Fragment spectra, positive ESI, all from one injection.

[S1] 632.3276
69.0343: 24
97.0288: 134 "C5H5O2+"
99.0444: 24
115.0392: 186 "C5H7O3+"
143.1064: 21
153.0909: 22
163.0389: 999
171.1015: 161 "C9H15O3+"
181.0495: 21
189.1120: 36
325.0913: 206 "C15H17O8+"
439.1229: 26
Interpretation: Ion formula probably C30H50NO13+. Another ion of the same compound would help confirm this. It comes off at 7.0 min.

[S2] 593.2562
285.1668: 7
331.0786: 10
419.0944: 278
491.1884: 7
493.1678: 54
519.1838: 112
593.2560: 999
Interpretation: Formula candidates: C28H42NaO12+ (100% of fragment height). The first would be C28H42O12 as [M+Na]+. Assuming C28H42NaO12+: peaks explained: 519.1838 C24H32NaO11+, 493.1678 C22H30NaO11+, 419.0944 C18H20NaO10+. It comes off at 7.1 min.

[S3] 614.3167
95.0858: 23
97.0288: 999 "C5H5O2+"
115.0392: 38
124.0758: 42
142.0863: 51
153.0909: 233 "C9H13O2+"
163.0389: 536
325.0916: 101 "C15H17O8+"
335.2572: 31
336.2616: 28
338.2768: 22
421.1127: 191
522.4391: 26
596.4760: 48
Interpretation: Ion formula probably C30H48NO12+. It comes off at 7.2 min.

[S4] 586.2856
57.0707: 24
97.0288: 999 "C5H5O2+"
115.0393: 28
153.0910: 157 "C9H13O2+"
163.0389: 648
325.0915: 67 "C15H17O8+"
421.1125: 130
Interpretation: Ion formula probably C28H44NO12+. It comes off at 7.2 min.

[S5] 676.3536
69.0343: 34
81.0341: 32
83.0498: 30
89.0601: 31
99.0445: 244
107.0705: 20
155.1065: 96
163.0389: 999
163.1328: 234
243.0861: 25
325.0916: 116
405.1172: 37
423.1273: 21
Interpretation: Formula candidates: C32H54NO14+ (93% of fragment height). The first would be C32H50O14 as [M+NH4]+. Assuming C32H54NO14+: fragment formulas: 325.0916 C15H17O8+, 163.1328 C8H19O3+, 155.1065 C9H15O2+, 99.0445 C5H7O2+. It comes off at 7.2 min.

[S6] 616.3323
69.0342: 65 "C4H5O+"
85.0652: 25
99.0444: 224 "C5H7O2+"
155.1065: 79 "C9H15O2+"
163.0388: 999
325.0916: 181 "C15H17O8+"
Interpretation: Ion formula probably C30H50NO12+. Another ion of the same compound would help confirm this. It comes off at 7.3 min.

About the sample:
Organism: Dicksonia antarctica
MS platform: Orbitrap Fusion
Study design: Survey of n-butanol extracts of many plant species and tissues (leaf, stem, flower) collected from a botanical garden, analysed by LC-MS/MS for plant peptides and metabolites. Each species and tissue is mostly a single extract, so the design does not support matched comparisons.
Material: leaf
Setting: botanical garden, adult live plants
Study: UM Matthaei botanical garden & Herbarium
